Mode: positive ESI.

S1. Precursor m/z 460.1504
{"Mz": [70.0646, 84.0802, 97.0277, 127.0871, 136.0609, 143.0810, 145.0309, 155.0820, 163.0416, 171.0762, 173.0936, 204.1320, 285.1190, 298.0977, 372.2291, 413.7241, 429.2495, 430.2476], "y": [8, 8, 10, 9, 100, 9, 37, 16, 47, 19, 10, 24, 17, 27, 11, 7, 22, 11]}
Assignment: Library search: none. No confident formula. Neutral losses: C6H10O5 to 298.0977. Low-mass fragments fit 84.0802 C5H10N+, 70.0646 C4H8N+. Observed at 1.6 min.

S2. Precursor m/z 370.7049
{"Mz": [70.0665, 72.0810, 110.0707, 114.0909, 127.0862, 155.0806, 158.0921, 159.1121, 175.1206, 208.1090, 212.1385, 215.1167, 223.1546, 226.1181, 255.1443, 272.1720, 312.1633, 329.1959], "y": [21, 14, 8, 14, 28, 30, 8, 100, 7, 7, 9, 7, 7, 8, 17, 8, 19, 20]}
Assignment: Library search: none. No confident formula. Low-mass fragments fit 72.0810 C4H10N+, 70.0665 C4H8N+. Observed at 1.6 min.

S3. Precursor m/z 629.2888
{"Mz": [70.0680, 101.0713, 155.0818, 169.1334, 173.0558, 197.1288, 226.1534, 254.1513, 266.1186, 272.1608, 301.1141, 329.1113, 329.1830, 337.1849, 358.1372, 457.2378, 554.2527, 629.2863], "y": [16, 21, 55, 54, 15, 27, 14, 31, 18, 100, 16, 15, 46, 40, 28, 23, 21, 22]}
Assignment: Ion C25H41N8O11+, likely [M+H]+ of C25H40N8O11; structure open. Observed at 1.3 min.
Annotated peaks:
101.0713 = C4H9N2O+
169.1334 = C9H17N2O+
197.1288 = C10H17N2O2+
554.2527 = C23H36N7O9+ (C2H5NO2 lost)
629.2863 = precursor
Possible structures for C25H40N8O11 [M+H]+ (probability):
0.17 CC(C)C(NC(=O)C1CCCN1C(=O)CNC(=O)C(CCC(N)=O)NC(=O)C(CC(=O)O)NC(=O)CN)C(=O)NCC(=O)O (in silico)
0.83 other

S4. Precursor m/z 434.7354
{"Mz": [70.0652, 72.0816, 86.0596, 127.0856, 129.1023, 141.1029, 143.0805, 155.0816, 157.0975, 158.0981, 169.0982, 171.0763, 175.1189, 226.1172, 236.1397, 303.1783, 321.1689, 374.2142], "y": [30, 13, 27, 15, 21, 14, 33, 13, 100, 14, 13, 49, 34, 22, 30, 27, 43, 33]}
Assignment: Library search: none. No confident formula. Low-mass fragments fit 86.0596 C4H8NO+, 72.0816 C4H10N+, 70.0652 C4H8N+. Observed at 1.4 min.

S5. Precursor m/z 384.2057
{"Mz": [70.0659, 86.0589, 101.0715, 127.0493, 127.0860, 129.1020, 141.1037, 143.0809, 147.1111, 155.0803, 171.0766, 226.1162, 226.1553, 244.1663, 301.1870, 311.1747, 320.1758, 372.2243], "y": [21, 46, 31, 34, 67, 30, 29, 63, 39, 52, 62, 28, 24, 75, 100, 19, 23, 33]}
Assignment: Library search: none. No confident formula. Low-mass fragments fit 147.1111 C6H15N2O2+, 141.1037 C7H13N2O+, 101.0715 C4H9N2O+, 86.0589 C4H8NO+, 70.0659 C4H8N+. Observed at 0.8 min.

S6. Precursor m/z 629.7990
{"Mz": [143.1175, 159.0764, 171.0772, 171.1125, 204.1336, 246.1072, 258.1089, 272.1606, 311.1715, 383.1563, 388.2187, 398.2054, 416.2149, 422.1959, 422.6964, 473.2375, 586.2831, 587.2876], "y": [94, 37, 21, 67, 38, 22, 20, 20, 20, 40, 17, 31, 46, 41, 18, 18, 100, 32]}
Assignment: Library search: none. No confident formula. Observed at 2.3 min.

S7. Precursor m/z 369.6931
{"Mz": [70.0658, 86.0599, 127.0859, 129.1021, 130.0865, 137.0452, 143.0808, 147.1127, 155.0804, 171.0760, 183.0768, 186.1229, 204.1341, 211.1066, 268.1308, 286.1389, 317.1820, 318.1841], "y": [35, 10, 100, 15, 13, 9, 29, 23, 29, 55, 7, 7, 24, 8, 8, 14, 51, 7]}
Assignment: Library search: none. No confident formula. Low-mass fragments fit 86.0599 C4H8NO+, 70.0658 C4H8N+. Observed at 0.4 min.

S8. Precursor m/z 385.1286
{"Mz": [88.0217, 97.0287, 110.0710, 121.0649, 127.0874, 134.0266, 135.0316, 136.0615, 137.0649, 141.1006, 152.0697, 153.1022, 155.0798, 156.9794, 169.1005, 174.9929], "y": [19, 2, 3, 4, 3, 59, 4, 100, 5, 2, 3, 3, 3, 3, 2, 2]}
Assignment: Likely S-adenosylhomocysteine, Nc1ncnc2c1ncn2C1OC(CSCCC(N)C(=O)O)C(O)C1O (C14H20N6O5S, [M+H]+). Observed at 0.4 min.
Annotated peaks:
88.0217 = C3H6NS+
134.0266 = C4H8NO2S+ (piece *SCCC(N)C(=O)O)
Possible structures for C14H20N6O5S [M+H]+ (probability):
0.88 S-adenosylhomocysteine, Nc1ncnc2c1ncn2C1OC(CSCCC(N)C(=O)O)C(O)C1O
0.12 other

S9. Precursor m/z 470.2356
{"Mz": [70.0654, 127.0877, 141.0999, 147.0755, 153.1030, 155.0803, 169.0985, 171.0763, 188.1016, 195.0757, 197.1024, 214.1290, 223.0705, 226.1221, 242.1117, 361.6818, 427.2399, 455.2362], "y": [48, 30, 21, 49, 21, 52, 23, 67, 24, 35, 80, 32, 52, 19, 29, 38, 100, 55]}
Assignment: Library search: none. No confident formula. Low-mass fragments fit 70.0654 C4H8N+. Observed at 1.0 min.

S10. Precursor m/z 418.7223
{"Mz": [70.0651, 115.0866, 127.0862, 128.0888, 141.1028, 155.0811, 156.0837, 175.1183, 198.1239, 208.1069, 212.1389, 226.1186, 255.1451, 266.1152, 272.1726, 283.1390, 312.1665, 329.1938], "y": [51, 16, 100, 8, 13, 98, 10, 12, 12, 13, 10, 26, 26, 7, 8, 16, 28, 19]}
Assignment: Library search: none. No confident formula. Low-mass fragments fit 115.0866 C5H11N2O+, 70.0651 C4H8N+. Observed at 1.3 min.

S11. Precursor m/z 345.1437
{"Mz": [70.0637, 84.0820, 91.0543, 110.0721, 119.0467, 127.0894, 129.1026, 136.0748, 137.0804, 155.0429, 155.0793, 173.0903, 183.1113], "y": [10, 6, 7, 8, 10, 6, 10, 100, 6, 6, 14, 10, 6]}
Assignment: [M+H]+ of C18H20N2O5; probably Tyr-Tyr, NC(Cc1ccc(O)cc1)C(=O)NC(Cc1ccc(O)cc1)C(=O)O or a near isomer. Observed at 1.4 min.
Annotated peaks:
70.0637 = C4H8N+
84.0820 = C5H10N+
91.0543 = C7H7+
119.0467 = C3H7N2O3+
129.1026 = C6H13N2O+
136.0748 = C8H10NO+
173.0903 = C7H13N2O3+ (C11H8O2 lost)
183.1113 = C9H15N2O2+ (C9H6O3 lost)
Possible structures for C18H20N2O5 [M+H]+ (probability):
0.33 Tyr-Tyr, NC(Cc1ccc(O)cc1)C(=O)NC(Cc1ccc(O)cc1)C(=O)O
0.67 other

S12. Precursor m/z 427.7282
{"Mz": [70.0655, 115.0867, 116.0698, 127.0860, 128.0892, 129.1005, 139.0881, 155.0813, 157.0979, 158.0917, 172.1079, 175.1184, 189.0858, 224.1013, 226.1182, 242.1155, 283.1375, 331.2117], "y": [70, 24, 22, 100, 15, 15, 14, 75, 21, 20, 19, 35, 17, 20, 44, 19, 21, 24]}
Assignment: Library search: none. No confident formula. Low-mass fragments fit 139.0881 C7H11N2O+, 116.0698 C5H10NO2+, 115.0867 C5H11N2O+, 70.0655 C4H8N+. Observed at 1.5 min.

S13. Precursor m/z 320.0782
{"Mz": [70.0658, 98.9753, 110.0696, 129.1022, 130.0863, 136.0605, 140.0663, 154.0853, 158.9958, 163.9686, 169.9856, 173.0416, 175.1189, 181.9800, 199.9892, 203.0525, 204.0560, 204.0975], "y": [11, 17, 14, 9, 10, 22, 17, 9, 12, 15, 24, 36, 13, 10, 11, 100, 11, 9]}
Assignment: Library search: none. No confident formula. Low-mass fragments fit 70.0658 C4H8N+. Observed at 0.2 min.

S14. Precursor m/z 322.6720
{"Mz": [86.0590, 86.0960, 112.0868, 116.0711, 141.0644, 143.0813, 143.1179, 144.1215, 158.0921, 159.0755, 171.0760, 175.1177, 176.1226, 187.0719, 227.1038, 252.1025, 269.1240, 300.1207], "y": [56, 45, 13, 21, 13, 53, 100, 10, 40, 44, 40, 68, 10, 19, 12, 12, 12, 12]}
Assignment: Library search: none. No confident formula. Low-mass fragments fit 116.0711 C5H10NO2+, 86.0960 C5H12N+, 86.0590 C4H8NO+. Observed at 1.2 min.

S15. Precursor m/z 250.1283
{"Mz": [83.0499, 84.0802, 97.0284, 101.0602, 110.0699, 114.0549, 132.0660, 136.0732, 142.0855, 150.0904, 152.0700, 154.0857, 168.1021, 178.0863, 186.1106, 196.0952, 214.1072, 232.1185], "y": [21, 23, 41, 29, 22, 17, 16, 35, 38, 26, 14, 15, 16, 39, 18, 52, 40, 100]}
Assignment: Ion C10H20NO6+, likely [M+H]+ of C10H19NO6; structure open. Observed at 0.3 min.
Annotated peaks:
83.0499 = C5H7O+ (C5H13NO5 lost)
84.0802 = C5H10N+ (C5H10O6 lost)
97.0284 = C5H5O2+ (C5H15NO4 lost)
101.0602 = C5H9O2+ (C5H11NO4 lost)
114.0549 = C5H8NO2+ (C5H12O4 lost)
132.0660 = C5H10NO3+ (C5H10O3 lost)
142.0855 = C7H12NO2+ (C3H8O4 lost)
150.0904 = C9H12NO+ (CH8O5 lost)
152.0700 = C8H10NO2+ (C2H10O4 lost)
154.0857 = C8H12NO2+ (C2H8O4 lost)
168.1021 = C9H14NO2+ (CH6O4 lost)
178.0863 = C10H12NO2+ (H8O4 lost)
186.1106 = C9H16NO3+ (CH2O2 + H2O lost)
196.0952 = C10H14NO3+ (3 H2O lost)
214.1072 = C10H16NO4+ (2 H2O lost)
232.1185 = C10H18NO5+ (H2O lost)
Possible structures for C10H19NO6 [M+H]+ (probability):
0.14 O=C(O)CCCCNCC(=O)C(O)C(O)CO (in silico)
0.12 O=C(O)CCCCNCC1(O)OCC(O)C1O
0.03 O=C(O)CCCCNC1C(O)OCC(O)C1O (in silico)
0.71 other

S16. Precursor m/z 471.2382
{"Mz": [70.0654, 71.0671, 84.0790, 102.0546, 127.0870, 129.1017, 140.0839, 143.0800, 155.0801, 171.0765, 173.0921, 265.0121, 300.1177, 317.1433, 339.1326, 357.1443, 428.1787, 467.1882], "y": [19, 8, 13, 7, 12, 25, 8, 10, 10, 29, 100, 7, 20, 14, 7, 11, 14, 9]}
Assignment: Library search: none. No confident formula. Low-mass fragments fit 102.0546 C4H8NO2+, 84.0790 C5H10N+, 70.0654 C4H8N+. Observed at 1.3 min.

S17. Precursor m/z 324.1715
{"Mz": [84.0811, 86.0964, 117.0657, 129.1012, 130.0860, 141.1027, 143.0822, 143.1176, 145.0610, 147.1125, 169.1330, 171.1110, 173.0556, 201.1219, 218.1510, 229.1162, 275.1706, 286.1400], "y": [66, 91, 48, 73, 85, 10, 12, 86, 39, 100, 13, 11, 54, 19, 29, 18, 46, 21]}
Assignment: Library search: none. No confident formula. Low-mass fragments fit 86.0964 C5H12N+, 84.0811 C5H10N+. Observed at 0.8 min.

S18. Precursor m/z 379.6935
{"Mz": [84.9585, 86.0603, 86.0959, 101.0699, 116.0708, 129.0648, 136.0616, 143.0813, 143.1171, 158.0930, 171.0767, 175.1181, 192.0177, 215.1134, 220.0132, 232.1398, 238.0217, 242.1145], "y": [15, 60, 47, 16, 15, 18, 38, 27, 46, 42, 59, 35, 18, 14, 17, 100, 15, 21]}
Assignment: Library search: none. No confident formula. Low-mass fragments fit 116.0708 C5H10NO2+, 101.0699 C4H9N2O+, 86.0959 C5H12N+, 86.0603 C4H8NO+. Observed at 1.6 min.

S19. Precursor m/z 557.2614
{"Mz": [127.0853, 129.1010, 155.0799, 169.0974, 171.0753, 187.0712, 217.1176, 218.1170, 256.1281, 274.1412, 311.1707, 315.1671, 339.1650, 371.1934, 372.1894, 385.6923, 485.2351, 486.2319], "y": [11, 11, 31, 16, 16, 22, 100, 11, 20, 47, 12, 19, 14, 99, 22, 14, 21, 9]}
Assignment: [2M+H]+ of C14H18N2O4; probably tyrosyl-proline, NC(Cc1ccc(O)cc1)C(=O)N1CCCC1C(=O)O or a near isomer. Likely class: Carboxylic acids and derivatives. This ion alone may not settle the call. Observed at 0.9 min.
Annotated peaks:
127.0853 = C6H11N2O+
129.1010 = C6H13N2O+
169.0974 = C8H13N2O2+
171.0753 = C7H11N2O3+
187.0712 = C7H11N2O4+
217.1176 = C9H17N2O4+
218.1170 = C13H16NO2+
256.1281 = C11H18N3O4+
339.1650 = C15H23N4O5+
372.1894 = C20H26N3O4+ (C8H11NO4 lost)
485.2351 = C25H33N4O6+ (C3H4O2 lost)

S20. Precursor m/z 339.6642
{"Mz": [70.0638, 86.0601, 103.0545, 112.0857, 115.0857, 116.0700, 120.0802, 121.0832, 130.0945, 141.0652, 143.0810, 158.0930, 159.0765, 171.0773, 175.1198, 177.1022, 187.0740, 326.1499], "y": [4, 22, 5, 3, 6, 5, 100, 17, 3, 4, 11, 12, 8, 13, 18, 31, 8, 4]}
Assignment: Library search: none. No confident formula. Low-mass fragments fit 116.0700 C5H10NO2+, 115.0857 C5H11N2O+, 86.0601 C4H8NO+. Observed at 1.7 min.

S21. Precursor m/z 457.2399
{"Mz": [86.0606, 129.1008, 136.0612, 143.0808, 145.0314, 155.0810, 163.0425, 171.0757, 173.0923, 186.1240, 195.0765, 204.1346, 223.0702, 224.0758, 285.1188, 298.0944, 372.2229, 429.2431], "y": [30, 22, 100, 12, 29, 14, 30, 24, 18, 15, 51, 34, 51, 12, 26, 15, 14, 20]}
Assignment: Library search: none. No confident formula. Neutral losses: CO to 429.2431. Low-mass fragments fit 86.0606 C4H8NO+. Observed at 1.6 min.

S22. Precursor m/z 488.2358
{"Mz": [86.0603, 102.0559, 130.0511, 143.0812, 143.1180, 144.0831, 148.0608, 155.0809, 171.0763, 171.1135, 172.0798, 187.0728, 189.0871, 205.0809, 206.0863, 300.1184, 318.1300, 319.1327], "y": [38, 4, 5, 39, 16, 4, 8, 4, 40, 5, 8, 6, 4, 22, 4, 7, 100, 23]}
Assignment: Tentatively CC(C)CC(NC(=O)CN)C(=O)N1CC(O)CC1C(=O)NCC(=O)NC(CCC(=O)O)C(=O)O or a related isomer (C20H33N5O9, [M+H]+). Observed at 1.7 min.
Annotated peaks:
86.0603 = C4H8NO+
130.0511 = C5H8NO3+
143.0812 = C6H11N2O2+
143.1180 = C7H15N2O+
171.0763 = C7H11N2O3+
171.1135 = C8H15N2O2+
187.0728 = C7H11N2O4+
205.0809 = C7H13N2O5+
300.1184 = C12H18N3O6+ (C8H16N2O3 lost)
Possible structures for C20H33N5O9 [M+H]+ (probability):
0.23 CC(C)CC(NC(=O)CN)C(=O)N1CC(O)CC1C(=O)NCC(=O)NC(CCC(=O)O)C(=O)O
0.04 CCC(C)C(NC(=O)CN)C(=O)N1CC(O)CC1C(=O)NCC(=O)NC(CCC(=O)O)C(=O)O (in silico)
0.73 other

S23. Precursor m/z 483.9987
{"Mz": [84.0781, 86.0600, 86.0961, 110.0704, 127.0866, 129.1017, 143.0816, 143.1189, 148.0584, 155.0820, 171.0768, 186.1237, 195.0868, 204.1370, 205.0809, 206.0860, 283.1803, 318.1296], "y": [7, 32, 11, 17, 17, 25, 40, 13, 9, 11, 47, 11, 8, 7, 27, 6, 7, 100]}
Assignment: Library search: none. No confident formula. Low-mass fragments fit 86.0961 C5H12N+, 86.0600 C4H8NO+. Observed at 1.7 min.

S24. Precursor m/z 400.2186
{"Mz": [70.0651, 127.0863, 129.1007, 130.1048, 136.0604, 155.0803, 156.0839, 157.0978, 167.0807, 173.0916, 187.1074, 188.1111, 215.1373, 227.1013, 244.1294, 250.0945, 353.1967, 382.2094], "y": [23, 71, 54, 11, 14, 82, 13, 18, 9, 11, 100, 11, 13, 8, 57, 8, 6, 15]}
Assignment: Ion C17H30N5O6+, likely [M+H]+ of C17H29N5O6; structure open. Likely class: Polypeptides. Observed at 1.3 min.
Annotated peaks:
70.0651 = C4H8N+
127.0863 = C6H11N2O+
157.0978 = C7H13N2O2+
167.0807 = C8H11N2O2+
173.0916 = C7H13N2O3+
187.1074 = C8H15N2O3+
227.1013 = C10H15N2O4+ (C7H15N3O2 lost)
244.1294 = C10H18N3O4+ (C7H12N2O2 lost)
382.2094 = C17H28N5O5+ (H2O lost)

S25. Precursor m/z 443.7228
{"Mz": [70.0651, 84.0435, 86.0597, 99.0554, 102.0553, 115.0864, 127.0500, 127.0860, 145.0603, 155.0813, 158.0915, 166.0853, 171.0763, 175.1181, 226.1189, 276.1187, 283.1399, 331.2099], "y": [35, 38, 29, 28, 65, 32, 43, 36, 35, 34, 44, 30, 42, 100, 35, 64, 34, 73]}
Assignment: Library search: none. No confident formula. Low-mass fragments fit 115.0864 C5H11N2O+, 102.0553 C4H8NO2+, 86.0597 C4H8NO+, 70.0651 C4H8N+. Observed at 1.2 min.

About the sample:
Sample origin: Acinonyx jubatus
MS platform: maXis
Health: unhealthy
Material: feces
Time: Day 4
Method: C18 positive ESI maXis
Data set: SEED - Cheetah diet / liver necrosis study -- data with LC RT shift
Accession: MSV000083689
